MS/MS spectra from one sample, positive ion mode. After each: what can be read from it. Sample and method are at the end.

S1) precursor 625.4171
  114.1280 ... 0.593 "C7H16N+"
  115.1309 ... 0.057
  128.0698 ... 0.079 "C6H10NO2+"
  129.0729 ... 0.014
  160.1339 ... 0.039 "C8H18NO2+"
  183.1578 ... 0.016
  188.0540 ... 0.027
  200.1614 ... 0.018
  207.1124 ... 0.030 "C11H15N2O2+"
  208.0967 ... 0.041 "C11H14NO3+"
  239.1383 ... 0.132 "C12H19N2O3+"
  242.2096 ... 0.027
  257.1491 ... 0.037 "C12H21N2O4+"
  259.1320 ... 0.017
  342.2805 ... 0.018
  352.9527 ... 0.015
  369.2717 ... 0.046 "C15H37N4O6+"
  369.3157 ... 0.026 "C26H41O+"
  393.2506 ... 0.047
  393.7516 ... 0.036
  456.9772 ... 0.020
  494.0131 ... 0.018
  498.3511 ... 0.022
  593.3932 ... 0.022
  594.4049 ... 0.015
  622.0309 ... 0.088
  623.0386 ... 0.029
  625.4170 ... 1.000 "precursor"
Interpretation: C32H57N4O8+; most likely C32H56N4O8 as [M+H]+. No structure assigned. (p = 0.82). Retention time: 184 s.

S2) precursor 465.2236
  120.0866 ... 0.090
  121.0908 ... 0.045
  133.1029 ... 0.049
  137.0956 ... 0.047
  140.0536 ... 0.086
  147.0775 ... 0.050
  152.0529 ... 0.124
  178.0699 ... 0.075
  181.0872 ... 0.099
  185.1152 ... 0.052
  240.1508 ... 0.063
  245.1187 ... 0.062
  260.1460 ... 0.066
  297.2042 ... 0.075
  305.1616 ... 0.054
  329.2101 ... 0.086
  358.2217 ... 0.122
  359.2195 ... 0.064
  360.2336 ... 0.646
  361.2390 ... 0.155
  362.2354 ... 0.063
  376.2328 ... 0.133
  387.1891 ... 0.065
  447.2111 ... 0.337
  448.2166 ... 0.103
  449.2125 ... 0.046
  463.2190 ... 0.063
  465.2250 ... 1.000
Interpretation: Losses from the precursor: H2O to 447.2111. Retention time: 172 s.

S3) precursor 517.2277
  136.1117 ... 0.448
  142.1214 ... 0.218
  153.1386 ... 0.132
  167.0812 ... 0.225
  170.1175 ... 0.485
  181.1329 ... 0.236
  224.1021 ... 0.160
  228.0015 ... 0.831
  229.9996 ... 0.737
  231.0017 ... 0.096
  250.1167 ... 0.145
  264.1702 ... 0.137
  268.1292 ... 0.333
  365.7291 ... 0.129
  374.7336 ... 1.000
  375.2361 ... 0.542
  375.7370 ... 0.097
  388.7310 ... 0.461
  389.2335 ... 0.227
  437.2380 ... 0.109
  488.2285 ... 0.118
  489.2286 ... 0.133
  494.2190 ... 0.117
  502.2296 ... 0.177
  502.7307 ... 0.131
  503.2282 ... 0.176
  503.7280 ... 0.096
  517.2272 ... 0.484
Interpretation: Small ions: 153.1386 C9H17N2+, 136.1117 C9H14N+. Retention time: 202 s.

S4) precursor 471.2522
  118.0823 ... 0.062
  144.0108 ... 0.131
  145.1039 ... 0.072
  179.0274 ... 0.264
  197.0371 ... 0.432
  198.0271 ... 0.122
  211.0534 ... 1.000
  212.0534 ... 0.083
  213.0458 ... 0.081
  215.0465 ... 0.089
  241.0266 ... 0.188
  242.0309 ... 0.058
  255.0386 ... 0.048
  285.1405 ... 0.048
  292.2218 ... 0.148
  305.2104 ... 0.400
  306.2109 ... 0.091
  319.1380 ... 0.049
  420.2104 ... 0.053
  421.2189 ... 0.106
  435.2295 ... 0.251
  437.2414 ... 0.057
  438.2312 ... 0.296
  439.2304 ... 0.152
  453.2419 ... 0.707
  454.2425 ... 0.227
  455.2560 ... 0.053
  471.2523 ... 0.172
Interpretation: Losses from the precursor: H2O to 453.2419, 2 H2O to 435.2295. Tentative formulas, best first: C23H39N2O6S+ 0.61. If C23H39N2O6S+: main product ions: 453.2419 C23H37N2O5S+, 435.2295 C23H35N2O4S+, 305.2104 C19H29O3+, 215.0465 C11H7N2O3+, 212.0534 C13H10NS+, 197.0371 C8H9N2O2S+, 179.0274 C8H7N2OS+, 145.1039 C8H17S+, 144.0108 C5H6NO2S+. Retention time: 206 s.

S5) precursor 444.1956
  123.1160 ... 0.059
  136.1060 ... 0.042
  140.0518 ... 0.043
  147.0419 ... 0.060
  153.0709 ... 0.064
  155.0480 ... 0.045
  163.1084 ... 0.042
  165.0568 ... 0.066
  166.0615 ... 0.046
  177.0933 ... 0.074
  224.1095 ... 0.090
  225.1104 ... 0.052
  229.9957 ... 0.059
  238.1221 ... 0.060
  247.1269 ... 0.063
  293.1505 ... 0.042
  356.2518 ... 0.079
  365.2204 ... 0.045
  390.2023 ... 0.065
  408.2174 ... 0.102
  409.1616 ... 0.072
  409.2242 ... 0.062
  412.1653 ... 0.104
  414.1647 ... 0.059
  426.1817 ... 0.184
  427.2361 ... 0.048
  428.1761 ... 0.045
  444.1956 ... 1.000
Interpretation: Losses from the precursor: HCl to 408.2174. Small ions: 153.0709 C12H9+. Retention time: 172 s.

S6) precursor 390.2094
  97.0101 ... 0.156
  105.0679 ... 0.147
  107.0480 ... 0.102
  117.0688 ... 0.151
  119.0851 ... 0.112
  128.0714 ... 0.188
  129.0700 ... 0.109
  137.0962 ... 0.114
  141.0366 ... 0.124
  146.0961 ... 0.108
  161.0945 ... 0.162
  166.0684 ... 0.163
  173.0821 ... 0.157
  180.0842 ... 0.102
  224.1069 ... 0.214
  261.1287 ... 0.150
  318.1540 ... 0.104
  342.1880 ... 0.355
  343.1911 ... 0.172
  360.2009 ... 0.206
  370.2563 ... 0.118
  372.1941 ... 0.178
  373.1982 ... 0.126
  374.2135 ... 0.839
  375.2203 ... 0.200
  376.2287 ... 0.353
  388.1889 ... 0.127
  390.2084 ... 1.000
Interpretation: Ion formula probably C22H32NO3S+. A better scan would help confirm this. Retention time: 178 s.

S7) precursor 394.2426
  97.0108 ... 0.043 "C5H5S+"
  105.0700 ... 0.044 "C8H9+"
  117.0693 ... 0.023
  140.0533 ... 0.031
  344.2041 ... 0.039
  358.2203 ... 0.282 "C22H32NOS+ (2 H2O lost)"
  359.2234 ... 0.061
  374.2139 ... 0.036
  376.2321 ... 1.000 "C22H34NO2S+ (H2O lost)"
  377.2344 ... 0.207
  378.2325 ... 0.057
  394.2416 ... 0.561 "precursor"
Interpretation: Ion formula probably C22H36NO3S+. A better scan would help confirm this. (p = 0.81). Retention time: 172 s.

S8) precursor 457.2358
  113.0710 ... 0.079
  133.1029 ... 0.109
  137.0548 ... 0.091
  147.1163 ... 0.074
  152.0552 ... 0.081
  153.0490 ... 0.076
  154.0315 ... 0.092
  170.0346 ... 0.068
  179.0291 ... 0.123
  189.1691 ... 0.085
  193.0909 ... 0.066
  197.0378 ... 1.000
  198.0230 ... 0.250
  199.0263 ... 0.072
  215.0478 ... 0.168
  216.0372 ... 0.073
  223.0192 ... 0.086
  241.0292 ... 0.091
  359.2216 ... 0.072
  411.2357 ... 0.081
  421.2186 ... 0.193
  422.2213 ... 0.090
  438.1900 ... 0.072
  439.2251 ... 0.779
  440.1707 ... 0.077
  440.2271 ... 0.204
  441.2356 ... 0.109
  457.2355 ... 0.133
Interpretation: Losses from the precursor: H2O to 439.2251. Small ions: 147.1163 C11H15+, 113.0710 C5H9N2O+. Retention time: 189 s.

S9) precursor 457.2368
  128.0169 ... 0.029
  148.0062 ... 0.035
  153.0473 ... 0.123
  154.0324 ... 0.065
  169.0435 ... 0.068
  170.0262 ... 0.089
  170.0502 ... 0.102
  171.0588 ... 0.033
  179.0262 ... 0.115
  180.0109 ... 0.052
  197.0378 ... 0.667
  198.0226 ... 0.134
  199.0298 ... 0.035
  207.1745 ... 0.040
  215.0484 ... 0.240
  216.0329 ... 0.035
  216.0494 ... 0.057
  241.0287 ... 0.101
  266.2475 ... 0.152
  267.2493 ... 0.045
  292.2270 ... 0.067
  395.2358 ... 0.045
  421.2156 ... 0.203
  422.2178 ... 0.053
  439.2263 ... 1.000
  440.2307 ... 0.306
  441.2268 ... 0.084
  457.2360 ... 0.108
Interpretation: Losses from the precursor: H2O to 439.2263, 2 H2O to 421.2156. Tentative formulas, best first: C22H37N2O6S+ 0.45. Retention time: 202 s.

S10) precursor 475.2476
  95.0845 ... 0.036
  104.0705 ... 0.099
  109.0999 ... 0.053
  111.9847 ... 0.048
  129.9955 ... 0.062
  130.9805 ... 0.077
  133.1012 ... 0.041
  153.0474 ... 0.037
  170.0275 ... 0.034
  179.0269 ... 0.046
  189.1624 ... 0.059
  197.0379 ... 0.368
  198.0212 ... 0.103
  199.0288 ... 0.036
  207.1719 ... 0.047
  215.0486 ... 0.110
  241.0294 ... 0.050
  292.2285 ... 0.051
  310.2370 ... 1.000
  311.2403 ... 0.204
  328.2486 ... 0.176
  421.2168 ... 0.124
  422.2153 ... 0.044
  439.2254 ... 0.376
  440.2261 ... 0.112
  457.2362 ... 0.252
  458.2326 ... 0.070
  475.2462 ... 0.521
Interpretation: Losses from the precursor: H2O to 457.2362, 2 H2O to 439.2254, 3 H2O to 421.2168. Tentative formulas, best first: C22H39N2O7S+ 0.58. If right, neutral C22H38N2O7S, [M+H]+. If C22H39N2O7S+: fragments: 457.2362 C22H37N2O6S+, 439.2254 C22H35N2O5S+, 421.2168 C22H33N2O4S+, 328.2486 C18H34NO4+, 310.2370 C18H32NO3+, 198.0212 C8H8NO3S+, 189.1624 C14H21+, 179.0269 C8H7N2OS+, 133.1012 C10H13+, 130.9805 C4H3O3S+, 129.9955 C4H4NO2S+, 111.9847 C4H2NOS+, 104.0705 C4H10NO2+. Retention time: 180 s.

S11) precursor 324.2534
  105.0709 ... 0.051
  109.0625 ... 0.025
  109.1002 ... 0.029 "C8H13+"
  117.0687 ... 0.086 "C9H9+"
  119.0851 ... 0.078 "C9H11+"
  120.0887 ... 0.028
  121.1028 ... 0.028
  131.0860 ... 0.074 "C10H11+"
  133.1012 ... 0.094 "C10H13+"
  135.1178 ... 0.046 "C10H15+"
  145.0981 ... 0.030
  147.0788 ... 0.044
  147.1181 ... 0.028
  173.1336 ... 0.039
  174.1370 ... 0.028
  175.1464 ... 0.120
  191.1421 ... 0.039 "C13H19O+"
  193.1595 ... 0.045 "C13H21O+"
  205.0786 ... 0.027
  217.1166 ... 0.025
  237.1658 ... 0.021
  261.1774 ... 0.025
  273.1791 ... 0.030
  288.2329 ... 0.102 "C19H30NO+ (2 H2O lost)"
  305.1709 ... 0.024
  306.2441 ... 0.177 "C19H32NO2+ (H2O lost)"
  307.2439 ... 0.024
  324.2527 ... 1.000 "precursor"
Interpretation: C19H34NO3+; most likely C19H33NO3 as [M+H]+. No structure assigned. (p = 0.85). Retention time: 195 s.

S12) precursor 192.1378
  91.0562 ... 0.100
  105.0646 ... 0.058
  119.0485 ... 0.464 "C8H7O+ (C4H11N lost)"
  120.0548 ... 0.052
  131.0888 ... 0.048
  133.0986 ... 0.075
  192.1377 ... 1.000 "precursor"
Interpretation: The ion is C12H18NO+. Class: Benzene and substituted derivatives. A better scan would help confirm this. (p = 0.97). Retention time: 194 s.

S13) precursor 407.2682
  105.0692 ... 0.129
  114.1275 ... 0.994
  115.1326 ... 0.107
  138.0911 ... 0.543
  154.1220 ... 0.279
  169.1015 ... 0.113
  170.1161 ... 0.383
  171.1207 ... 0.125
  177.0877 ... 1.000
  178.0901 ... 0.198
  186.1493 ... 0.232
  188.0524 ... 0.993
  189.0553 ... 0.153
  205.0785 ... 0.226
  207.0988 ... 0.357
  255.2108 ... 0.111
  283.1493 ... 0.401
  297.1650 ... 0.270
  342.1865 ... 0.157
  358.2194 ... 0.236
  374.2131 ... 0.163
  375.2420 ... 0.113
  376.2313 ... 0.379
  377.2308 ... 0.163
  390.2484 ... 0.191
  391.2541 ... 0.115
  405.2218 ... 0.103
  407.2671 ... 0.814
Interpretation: Losses from the precursor: CH4O to 375.2420. Small ions: 169.1015 C13H13+, 114.1275 C7H16N+, 105.0692 C8H9+. Retention time: 191 s.

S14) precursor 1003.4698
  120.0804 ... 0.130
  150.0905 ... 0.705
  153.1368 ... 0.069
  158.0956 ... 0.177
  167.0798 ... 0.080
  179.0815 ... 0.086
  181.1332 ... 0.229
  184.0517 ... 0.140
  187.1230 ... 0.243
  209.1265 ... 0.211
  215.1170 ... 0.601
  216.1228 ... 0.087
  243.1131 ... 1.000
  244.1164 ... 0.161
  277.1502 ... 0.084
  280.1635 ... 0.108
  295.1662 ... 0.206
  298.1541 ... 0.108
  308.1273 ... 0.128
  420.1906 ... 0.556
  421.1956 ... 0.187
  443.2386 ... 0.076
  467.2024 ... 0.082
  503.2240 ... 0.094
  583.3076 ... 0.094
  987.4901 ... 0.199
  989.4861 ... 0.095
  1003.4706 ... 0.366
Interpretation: Small ions: 158.0956 C11H12N+, 120.0804 C8H10N+. Retention time: 199 s.

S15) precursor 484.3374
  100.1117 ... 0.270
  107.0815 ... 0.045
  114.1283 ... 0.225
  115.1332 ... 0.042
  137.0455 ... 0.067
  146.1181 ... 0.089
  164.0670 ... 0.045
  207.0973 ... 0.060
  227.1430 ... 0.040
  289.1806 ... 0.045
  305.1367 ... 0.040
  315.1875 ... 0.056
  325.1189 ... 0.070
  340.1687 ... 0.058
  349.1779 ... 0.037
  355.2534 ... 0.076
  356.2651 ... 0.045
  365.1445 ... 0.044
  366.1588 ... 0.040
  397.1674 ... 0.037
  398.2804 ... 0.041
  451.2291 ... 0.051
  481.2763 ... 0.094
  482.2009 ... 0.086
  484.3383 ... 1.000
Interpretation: Small ions: 146.1181 C7H16NO2+, 114.1283 C7H16N+, 100.1117 C6H14N+. Retention time: 177 s.

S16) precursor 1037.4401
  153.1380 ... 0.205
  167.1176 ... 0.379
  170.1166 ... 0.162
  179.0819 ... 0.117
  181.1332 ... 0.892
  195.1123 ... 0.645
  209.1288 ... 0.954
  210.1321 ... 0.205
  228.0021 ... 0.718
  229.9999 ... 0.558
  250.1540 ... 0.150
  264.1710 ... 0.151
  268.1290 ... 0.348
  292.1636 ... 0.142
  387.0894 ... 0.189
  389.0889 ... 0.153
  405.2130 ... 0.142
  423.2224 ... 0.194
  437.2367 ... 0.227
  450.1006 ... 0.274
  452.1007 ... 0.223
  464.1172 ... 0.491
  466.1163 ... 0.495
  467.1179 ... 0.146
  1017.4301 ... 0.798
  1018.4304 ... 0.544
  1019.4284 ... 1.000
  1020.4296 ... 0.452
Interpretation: Losses from the precursor: H2O to 1019.4284, HF to 1017.4301. Small ions: 153.1380 C9H17N2+. Retention time: 196 s.

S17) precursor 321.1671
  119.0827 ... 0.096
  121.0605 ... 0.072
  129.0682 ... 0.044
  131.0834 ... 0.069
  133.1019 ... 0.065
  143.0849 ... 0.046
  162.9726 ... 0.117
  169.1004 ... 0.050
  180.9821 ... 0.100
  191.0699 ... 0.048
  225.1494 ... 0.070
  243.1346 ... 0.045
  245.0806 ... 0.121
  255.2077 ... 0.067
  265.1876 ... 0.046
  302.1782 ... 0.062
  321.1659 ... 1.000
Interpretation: Ion formula probably C16H26NaO5+. Retention time: 211 s.

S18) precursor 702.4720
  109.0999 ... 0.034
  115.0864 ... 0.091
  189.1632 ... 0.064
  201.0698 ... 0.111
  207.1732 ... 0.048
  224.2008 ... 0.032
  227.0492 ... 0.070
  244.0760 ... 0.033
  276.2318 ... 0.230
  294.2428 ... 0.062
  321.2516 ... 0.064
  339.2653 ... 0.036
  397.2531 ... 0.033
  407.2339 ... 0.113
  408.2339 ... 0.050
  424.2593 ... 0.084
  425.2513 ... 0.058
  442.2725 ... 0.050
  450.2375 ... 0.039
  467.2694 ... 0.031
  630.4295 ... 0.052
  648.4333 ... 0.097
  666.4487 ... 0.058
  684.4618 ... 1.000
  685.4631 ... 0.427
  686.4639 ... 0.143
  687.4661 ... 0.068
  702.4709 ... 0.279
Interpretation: Losses from the precursor: H2O to 684.4618. Small ions: 115.0864 C5H11N2O+. Tentative formulas, best first: C39H64N3O8+ 0.09. Retention time: 195 s.

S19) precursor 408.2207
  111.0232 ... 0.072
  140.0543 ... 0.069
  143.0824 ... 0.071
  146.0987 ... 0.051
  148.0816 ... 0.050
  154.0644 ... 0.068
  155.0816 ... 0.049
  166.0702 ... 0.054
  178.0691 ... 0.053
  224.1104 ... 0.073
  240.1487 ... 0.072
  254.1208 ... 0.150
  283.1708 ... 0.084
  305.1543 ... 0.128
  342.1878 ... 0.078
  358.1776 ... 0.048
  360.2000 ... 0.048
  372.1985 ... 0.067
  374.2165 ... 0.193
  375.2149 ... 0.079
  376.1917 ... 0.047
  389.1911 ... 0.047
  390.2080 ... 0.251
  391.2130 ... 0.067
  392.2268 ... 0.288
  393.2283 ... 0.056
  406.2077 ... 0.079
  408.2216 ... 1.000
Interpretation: Ion formula probably C22H34NO4S+. Another ion of the same compound would help confirm this. Retention time: 171 s.

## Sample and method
Organism: Cyanobacteria
MS platform: maXis
Dataset: Cyanobacteria Plate 32 33 34
